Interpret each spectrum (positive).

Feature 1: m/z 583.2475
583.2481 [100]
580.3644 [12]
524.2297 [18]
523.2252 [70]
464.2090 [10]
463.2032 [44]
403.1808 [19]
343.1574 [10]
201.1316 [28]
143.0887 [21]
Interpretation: Neutral losses: C2H4O2 to 523.2252, C6H12O6 to 403.1808. No formula scored well. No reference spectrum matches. Retention 302 s.

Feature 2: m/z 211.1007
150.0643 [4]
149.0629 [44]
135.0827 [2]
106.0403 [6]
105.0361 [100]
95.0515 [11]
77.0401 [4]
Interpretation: Ranked ion formulas (unconfirmed): C8H19O4S+, score 0.15. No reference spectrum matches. Retention 314 s.

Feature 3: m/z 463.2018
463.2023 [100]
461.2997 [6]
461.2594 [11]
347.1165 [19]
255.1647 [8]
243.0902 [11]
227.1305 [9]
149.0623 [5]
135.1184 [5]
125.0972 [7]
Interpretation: Small ions: 135.1184 C10H15+. No formula scored well. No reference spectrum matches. Retention 323 s.

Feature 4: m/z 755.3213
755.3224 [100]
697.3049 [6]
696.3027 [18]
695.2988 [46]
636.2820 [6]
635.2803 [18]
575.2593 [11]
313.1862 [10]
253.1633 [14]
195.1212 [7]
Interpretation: Neutral losses: C2H4O2 to 695.2988, C6H12O6 to 575.2593. No formula scored well. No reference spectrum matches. Retention 332 s.

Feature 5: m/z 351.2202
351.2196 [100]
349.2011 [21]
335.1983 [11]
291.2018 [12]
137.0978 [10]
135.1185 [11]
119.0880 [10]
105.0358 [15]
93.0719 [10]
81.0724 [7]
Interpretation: Composition C20H31O5+; not identified further. This scan alone may not settle the call. Retention 331 s.

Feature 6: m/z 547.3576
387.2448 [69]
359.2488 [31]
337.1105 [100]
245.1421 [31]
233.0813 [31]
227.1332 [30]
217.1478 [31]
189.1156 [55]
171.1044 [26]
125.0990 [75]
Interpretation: No formula scored well. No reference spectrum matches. Retention 337 s.

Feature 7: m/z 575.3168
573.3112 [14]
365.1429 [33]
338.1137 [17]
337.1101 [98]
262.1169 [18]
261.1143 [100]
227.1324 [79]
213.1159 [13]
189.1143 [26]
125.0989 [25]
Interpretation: No formula scored well. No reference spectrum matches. Retention 329 s.

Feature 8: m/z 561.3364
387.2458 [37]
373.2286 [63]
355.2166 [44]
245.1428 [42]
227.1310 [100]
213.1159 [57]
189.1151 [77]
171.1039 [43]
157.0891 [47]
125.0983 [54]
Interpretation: No formula scored well. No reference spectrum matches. Retention 332 s.

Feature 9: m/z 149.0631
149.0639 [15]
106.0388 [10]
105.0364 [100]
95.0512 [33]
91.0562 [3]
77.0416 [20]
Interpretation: Ranked ion formulas (unconfirmed): C6H13O2S+, score 0.58. Assuming C6H13O2S+: main product ions: 105.0364 C4H9OS+, 95.0512 C6H7O+, 77.0416 C3H9S+. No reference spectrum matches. Retention 307 s.

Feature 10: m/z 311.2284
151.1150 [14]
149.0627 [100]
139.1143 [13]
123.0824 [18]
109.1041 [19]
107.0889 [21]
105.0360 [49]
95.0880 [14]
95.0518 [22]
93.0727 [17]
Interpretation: No formula scored well. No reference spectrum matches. Retention 297 s.

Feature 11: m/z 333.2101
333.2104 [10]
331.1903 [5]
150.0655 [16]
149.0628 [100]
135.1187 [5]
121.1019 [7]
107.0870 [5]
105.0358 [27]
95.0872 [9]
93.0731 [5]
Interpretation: Tentative composition C20H29O4+. This scan alone may not settle the call. Some main peaks are unassigned, so the spectrum may be mixed. Retention 329 s.

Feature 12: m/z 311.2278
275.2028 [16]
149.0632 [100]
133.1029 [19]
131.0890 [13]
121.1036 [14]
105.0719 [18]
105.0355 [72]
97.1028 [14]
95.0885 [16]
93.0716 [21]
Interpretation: Small ions: 97.1028 C7H13+, 93.0716 C7H9+. No formula scored well. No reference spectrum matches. Retention 328 s.

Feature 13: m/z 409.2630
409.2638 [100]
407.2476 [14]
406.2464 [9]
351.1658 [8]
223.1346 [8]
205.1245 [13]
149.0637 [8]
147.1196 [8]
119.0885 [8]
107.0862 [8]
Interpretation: Tentative composition C23H37O6+. This scan alone may not settle the call. Retention 332 s.

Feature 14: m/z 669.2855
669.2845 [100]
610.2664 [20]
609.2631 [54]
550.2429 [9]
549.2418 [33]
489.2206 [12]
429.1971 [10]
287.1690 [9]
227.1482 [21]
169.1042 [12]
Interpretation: Neutral losses: C2H4O2 to 609.2631, C6H12O6 to 489.2206. No formula scored well. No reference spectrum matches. Retention 318 s.

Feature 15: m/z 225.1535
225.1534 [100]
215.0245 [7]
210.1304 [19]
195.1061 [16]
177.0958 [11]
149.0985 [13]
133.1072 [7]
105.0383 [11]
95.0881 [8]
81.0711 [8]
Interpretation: No formula scored well. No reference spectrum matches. Retention 302 s.

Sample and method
Organism: Homo sapiens
Instrument: maXis
Preparation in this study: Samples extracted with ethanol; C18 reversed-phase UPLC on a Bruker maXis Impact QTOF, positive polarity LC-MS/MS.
Clinical group: healthy late preterm infant
Material: oral cavity swab
Method: C18 RP-UPLC maXis Impact positive mode
